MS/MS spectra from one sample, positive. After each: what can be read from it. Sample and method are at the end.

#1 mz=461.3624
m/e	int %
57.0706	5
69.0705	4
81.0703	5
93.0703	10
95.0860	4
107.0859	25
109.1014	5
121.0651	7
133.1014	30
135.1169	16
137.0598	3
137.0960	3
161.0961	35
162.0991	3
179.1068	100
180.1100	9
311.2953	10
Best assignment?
Fragments with one fitting formula: 135.1169 C10H15+, 133.1014 C10H13+, 121.0651 C8H9O+, 109.1014 C8H13+, 107.0859 C8H11+, 93.0703 C7H9+, 81.0703 C6H9+. No confident formula. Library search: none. It comes off at 8.7 min.

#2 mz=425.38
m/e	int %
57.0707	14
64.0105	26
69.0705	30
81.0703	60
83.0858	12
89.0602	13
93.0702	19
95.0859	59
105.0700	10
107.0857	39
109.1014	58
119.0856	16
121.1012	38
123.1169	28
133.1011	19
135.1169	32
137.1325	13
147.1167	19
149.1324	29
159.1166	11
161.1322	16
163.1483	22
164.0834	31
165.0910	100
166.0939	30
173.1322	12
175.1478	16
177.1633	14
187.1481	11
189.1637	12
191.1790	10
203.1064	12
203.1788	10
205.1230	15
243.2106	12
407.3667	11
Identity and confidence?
Fragments with one fitting formula: 173.1322 C13H17+, 163.1483 C12H19+, 161.1322 C12H17+, 159.1166 C12H15+, 149.1324 C11H17+, 147.1167 C11H15+, 137.1325 C10H17+, 135.1169 C10H15+, 133.1011 C10H13+, 123.1169 C9H15+, 119.0856 C9H11+, 109.1014 C8H13+, 107.0857 C8H11+, 105.0700 C8H9+, 95.0859 C7H11+, 93.0702 C7H9+, 89.0602 C4H9O2+, 83.0858 C6H11+, 81.0703 C6H9+. No confident formula. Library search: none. It comes off at 8.6 min.

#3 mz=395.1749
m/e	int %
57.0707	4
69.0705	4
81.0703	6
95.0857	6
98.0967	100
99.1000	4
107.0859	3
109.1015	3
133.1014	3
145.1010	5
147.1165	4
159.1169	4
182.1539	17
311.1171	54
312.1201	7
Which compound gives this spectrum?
Fragments with one fitting formula: 98.0967 C6H12N+, 95.0857 C7H11+, 81.0703 C6H9+. No confident formula. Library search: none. It comes off at 8.6 min.

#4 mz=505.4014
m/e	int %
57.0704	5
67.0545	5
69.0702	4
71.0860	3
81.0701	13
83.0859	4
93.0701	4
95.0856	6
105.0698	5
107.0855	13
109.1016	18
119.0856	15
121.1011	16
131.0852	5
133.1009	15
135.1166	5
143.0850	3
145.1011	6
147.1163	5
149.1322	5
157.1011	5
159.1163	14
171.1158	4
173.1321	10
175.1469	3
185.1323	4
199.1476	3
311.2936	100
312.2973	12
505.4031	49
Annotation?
Fragments with one fitting formula: 173.1321 C13H17+, 157.1011 C12H13+, 149.1322 C11H17+, 145.1011 C11H13+, 135.1166 C10H15+, 133.1009 C10H13+, 119.0856 C9H11+, 109.1016 C8H13+, 107.0855 C8H11+, 105.0698 C8H9+, 95.0856 C7H11+, 81.0701 C6H9+. No confident formula. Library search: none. It comes off at 8.5 min.

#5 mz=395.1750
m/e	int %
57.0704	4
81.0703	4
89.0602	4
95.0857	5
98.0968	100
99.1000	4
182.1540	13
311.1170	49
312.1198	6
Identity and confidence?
Fragments with one fitting formula: 98.0968 C6H12N+, 95.0857 C7H11+. No confident formula. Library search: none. It comes off at 8.6 min.

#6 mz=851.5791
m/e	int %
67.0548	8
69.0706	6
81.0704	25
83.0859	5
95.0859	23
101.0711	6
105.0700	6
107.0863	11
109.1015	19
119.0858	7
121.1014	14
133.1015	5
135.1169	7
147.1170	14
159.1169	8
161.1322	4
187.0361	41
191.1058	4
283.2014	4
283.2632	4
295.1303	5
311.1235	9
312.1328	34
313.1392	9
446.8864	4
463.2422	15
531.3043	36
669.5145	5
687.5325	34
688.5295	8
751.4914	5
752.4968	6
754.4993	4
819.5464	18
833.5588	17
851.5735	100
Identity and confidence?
Fragments with one fitting formula: 161.1322 C12H17+, 159.1169 C12H15+, 147.1170 C11H15+, 135.1169 C10H15+, 133.1015 C10H13+, 119.0858 C9H11+, 109.1015 C8H13+, 105.0700 C8H9+, 101.0711 C4H9N2O+, 95.0859 C7H11+, 83.0859 C6H11+, 81.0704 C6H9+, 67.0548 C5H7+. No confident formula. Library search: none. It comes off at 8.6 min.

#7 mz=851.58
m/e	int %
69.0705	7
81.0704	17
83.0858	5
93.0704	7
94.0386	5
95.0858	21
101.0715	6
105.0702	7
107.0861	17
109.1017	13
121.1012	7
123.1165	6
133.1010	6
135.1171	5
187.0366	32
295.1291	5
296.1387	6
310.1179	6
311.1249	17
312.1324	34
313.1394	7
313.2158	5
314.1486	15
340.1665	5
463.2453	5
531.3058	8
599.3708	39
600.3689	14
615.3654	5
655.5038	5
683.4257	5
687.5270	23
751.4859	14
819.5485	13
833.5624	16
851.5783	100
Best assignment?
Fragments with one fitting formula: 135.1171 C10H15+, 133.1010 C10H13+, 123.1165 C9H15+, 109.1017 C8H13+, 107.0861 C8H11+, 105.0702 C8H9+, 101.0715 C4H9N2O+, 95.0858 C7H11+, 93.0704 C7H9+, 83.0858 C6H11+, 81.0704 C6H9+. No confident formula. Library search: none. It comes off at 8.6 min.

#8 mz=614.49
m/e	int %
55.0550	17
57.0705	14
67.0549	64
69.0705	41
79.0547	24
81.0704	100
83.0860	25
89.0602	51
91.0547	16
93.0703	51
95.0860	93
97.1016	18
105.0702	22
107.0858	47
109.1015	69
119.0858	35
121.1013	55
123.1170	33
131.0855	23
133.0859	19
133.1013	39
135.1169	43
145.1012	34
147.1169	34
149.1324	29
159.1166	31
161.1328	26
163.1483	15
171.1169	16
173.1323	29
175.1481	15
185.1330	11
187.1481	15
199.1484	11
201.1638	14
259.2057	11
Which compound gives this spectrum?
Fragments with one fitting formula: 173.1323 C13H17+, 171.1169 C13H15+, 163.1483 C12H19+, 161.1328 C12H17+, 159.1166 C12H15+, 149.1324 C11H17+, 147.1169 C11H15+, 145.1012 C11H13+, 135.1169 C10H15+, 133.1013 C10H13+, 133.0859 C6H13O3+, 131.0855 C10H11+, 123.1170 C9H15+, 119.0858 C9H11+, 109.1015 C8H13+, 107.0858 C8H11+, 105.0702 C8H9+, 97.1016 C7H13+, 95.0860 C7H11+, 93.0703 C7H9+, 91.0547 C7H7+, 89.0602 C4H9O2+, 83.0860 C6H11+, 81.0704 C6H9+, 79.0547 C6H7+, 69.0705 C5H9+. Commonly read as 133.0859 (polyethylene glycol unit), 91.0547 (benzyl or tropylium), 89.0602 (polyethylene glycol unit), though other structures fit. No confident formula. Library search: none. It comes off at 8.5 min.

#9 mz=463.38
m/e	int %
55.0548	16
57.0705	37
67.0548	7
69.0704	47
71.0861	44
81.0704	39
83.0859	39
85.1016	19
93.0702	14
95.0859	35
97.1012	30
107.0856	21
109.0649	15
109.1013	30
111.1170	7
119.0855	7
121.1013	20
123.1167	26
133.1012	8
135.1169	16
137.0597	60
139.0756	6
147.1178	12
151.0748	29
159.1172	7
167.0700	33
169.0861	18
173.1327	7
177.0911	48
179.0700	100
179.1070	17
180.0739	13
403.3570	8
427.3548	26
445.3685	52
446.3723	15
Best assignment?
Fragments with one fitting formula: 173.1327 C13H17+, 159.1172 C12H15+, 139.0756 C8H11O2+, 135.1169 C10H15+, 133.1012 C10H13+, 123.1167 C9H15+, 119.0855 C9H11+, 111.1170 C8H15+, 109.1013 C8H13+, 109.0649 C7H9O+, 107.0856 C8H11+, 97.1012 C7H13+, 95.0859 C7H11+, 93.0702 C7H9+, 85.1016 C6H13+, 83.0859 C6H11+, 81.0704 C6H9+, 71.0861 C5H11+, 69.0704 C5H9+, 67.0548 C5H7+, 55.0548 C4H7+. No confident formula. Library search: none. It comes off at 8.6 min.

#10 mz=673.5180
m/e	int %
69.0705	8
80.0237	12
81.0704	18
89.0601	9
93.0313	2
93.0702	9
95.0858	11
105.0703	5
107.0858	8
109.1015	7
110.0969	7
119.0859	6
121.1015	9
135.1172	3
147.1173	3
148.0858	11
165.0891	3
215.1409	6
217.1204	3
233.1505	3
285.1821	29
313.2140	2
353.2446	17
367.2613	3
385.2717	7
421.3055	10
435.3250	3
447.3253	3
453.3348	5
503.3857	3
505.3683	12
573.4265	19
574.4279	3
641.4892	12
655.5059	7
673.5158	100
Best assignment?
Fragments with one fitting formula: 147.1173 C11H15+, 135.1172 C10H15+, 119.0859 C9H11+, 110.0969 C7H12N+, 109.1015 C8H13+, 107.0858 C8H11+, 105.0703 C8H9+, 95.0858 C7H11+, 93.0702 C7H9+, 89.0601 C4H9O2+, 81.0704 C6H9+, 69.0705 C5H9+. Commonly read as 89.0601 (polyethylene glycol unit), though other structures fit. No confident formula. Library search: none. It comes off at 8.7 min.

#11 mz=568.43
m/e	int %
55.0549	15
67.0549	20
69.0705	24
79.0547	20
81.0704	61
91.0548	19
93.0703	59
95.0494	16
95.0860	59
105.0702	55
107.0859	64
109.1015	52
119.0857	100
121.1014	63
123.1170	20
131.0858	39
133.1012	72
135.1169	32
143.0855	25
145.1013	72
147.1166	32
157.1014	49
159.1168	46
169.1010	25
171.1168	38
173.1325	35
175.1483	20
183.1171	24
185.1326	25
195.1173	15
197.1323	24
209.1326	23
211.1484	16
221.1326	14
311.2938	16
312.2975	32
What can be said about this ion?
Fragments with one fitting formula: 173.1325 C13H17+, 171.1168 C13H15+, 169.1010 C13H13+, 159.1168 C12H15+, 157.1014 C12H13+, 147.1166 C11H15+, 145.1013 C11H13+, 143.0855 C11H11+, 135.1169 C10H15+, 133.1012 C10H13+, 131.0858 C10H11+, 123.1170 C9H15+, 119.0857 C9H11+, 109.1015 C8H13+, 107.0859 C8H11+, 105.0702 C8H9+, 95.0860 C7H11+, 95.0494 C6H7O+, 93.0703 C7H9+, 91.0548 C7H7+, 81.0704 C6H9+, 79.0547 C6H7+. Commonly read as 91.0548 (benzyl or tropylium), though other structures fit. No confident formula. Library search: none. It comes off at 8.5 min.

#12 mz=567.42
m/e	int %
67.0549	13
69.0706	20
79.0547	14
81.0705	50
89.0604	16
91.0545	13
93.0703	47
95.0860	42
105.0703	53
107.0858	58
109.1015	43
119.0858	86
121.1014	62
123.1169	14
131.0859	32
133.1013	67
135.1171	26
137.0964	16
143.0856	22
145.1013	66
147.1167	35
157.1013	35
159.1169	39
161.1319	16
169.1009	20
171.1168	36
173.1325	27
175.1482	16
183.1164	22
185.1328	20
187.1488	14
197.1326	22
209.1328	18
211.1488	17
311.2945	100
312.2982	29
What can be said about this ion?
Fragments with one fitting formula: 173.1325 C13H17+, 171.1168 C13H15+, 169.1009 C13H13+, 159.1169 C12H15+, 157.1013 C12H13+, 147.1167 C11H15+, 145.1013 C11H13+, 143.0856 C11H11+, 137.0964 C9H13O+, 135.1171 C10H15+, 133.1013 C10H13+, 131.0859 C10H11+, 123.1169 C9H15+, 119.0858 C9H11+, 109.1015 C8H13+, 107.0858 C8H11+, 105.0703 C8H9+, 95.0860 C7H11+, 93.0703 C7H9+, 91.0545 C7H7+, 81.0705 C6H9+, 79.0547 C6H7+. No confident formula. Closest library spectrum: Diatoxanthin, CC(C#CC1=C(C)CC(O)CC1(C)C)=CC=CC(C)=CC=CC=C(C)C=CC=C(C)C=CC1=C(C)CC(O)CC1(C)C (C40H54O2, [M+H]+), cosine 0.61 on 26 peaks; too weak to name it. It comes off at 8.5 min.

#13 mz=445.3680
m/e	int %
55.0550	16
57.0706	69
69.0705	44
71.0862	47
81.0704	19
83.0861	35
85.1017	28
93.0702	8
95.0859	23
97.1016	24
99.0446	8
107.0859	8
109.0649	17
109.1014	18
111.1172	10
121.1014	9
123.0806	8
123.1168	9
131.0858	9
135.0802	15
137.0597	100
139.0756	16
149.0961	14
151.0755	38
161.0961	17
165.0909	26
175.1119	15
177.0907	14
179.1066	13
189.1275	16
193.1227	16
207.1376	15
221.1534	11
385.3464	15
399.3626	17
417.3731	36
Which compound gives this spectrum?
Fragments with one fitting formula: 149.0961 C10H13O+, 139.0756 C8H11O2+, 135.0802 C9H11O+, 131.0858 C10H11+, 123.1168 C9H15+, 123.0806 C8H11O+, 111.1172 C8H15+, 109.1014 C8H13+, 109.0649 C7H9O+, 107.0859 C8H11+, 99.0446 C5H7O2+, 97.1016 C7H13+, 95.0859 C7H11+, 93.0702 C7H9+, 85.1017 C6H13+, 83.0861 C6H11+, 81.0704 C6H9+. No confident formula. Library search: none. It comes off at 8.6 min.

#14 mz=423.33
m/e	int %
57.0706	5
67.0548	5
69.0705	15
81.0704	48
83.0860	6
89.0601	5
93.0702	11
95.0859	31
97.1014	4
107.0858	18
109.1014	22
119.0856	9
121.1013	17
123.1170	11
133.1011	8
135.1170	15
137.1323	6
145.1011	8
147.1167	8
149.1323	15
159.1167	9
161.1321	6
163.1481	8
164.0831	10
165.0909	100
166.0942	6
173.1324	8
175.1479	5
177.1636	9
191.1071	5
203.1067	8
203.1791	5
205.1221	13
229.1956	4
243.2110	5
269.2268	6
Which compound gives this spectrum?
Fragments with one fitting formula: 173.1324 C13H17+, 163.1481 C12H19+, 161.1321 C12H17+, 159.1167 C12H15+, 149.1323 C11H17+, 147.1167 C11H15+, 145.1011 C11H13+, 137.1323 C10H17+, 135.1170 C10H15+, 133.1011 C10H13+, 123.1170 C9H15+, 119.0856 C9H11+, 109.1014 C8H13+, 107.0858 C8H11+, 95.0859 C7H11+, 93.0702 C7H9+, 89.0601 C4H9O2+, 83.0860 C6H11+, 81.0704 C6H9+, 69.0705 C5H9+. No confident formula. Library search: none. It comes off at 8.6 min.

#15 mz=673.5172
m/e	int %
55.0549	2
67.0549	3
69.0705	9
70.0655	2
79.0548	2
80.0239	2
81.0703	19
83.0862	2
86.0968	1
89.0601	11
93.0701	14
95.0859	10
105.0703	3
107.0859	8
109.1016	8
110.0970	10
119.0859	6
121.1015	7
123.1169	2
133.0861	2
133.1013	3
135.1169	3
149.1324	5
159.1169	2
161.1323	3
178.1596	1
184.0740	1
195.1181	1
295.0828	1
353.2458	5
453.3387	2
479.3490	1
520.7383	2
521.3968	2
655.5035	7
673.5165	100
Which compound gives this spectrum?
Fragments with one fitting formula: 161.1323 C12H17+, 159.1169 C12H15+, 149.1324 C11H17+, 135.1169 C10H15+, 133.1013 C10H13+, 133.0861 C6H13O3+, 123.1169 C9H15+, 119.0859 C9H11+, 110.0970 C7H12N+, 109.1016 C8H13+, 107.0859 C8H11+, 105.0703 C8H9+, 95.0859 C7H11+, 93.0701 C7H9+, 89.0601 C4H9O2+, 86.0968 C5H12N+, 81.0703 C6H9+, 80.0239 C3H2N3+, 79.0548 C6H7+, 70.0655 C4H8N+, 69.0705 C5H9+. Commonly read as 89.0601 (polyethylene glycol unit), though other structures fit. No confident formula. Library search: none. It comes off at 8.6 min.

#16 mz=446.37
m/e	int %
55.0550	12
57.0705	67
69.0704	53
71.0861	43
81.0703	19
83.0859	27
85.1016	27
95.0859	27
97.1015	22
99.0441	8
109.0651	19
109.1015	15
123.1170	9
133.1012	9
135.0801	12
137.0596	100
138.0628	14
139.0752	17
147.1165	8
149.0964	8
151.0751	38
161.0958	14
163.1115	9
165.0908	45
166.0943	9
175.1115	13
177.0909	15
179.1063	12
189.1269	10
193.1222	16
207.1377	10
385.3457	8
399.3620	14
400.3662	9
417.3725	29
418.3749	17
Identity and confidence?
Best ion formula, uncertain: C29H49O3+. What was isolated is the M+1 isotope of that ion. It comes off at 8.6 min.

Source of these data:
Organism: Euphorbiaceae
Mass spectrometer: Q-Exactive Plus
Preparation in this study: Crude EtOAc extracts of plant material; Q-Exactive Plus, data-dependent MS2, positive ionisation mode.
Extract: ethyl acetate
Material: plant crude extract
Method: Q-Exactive Plus, ddMS2, positive mode
Setting: New Caledonia
Dataset: New Caledonian Euphorbiaceae part1
Keywords: euphorbiaceae, new-caledonia
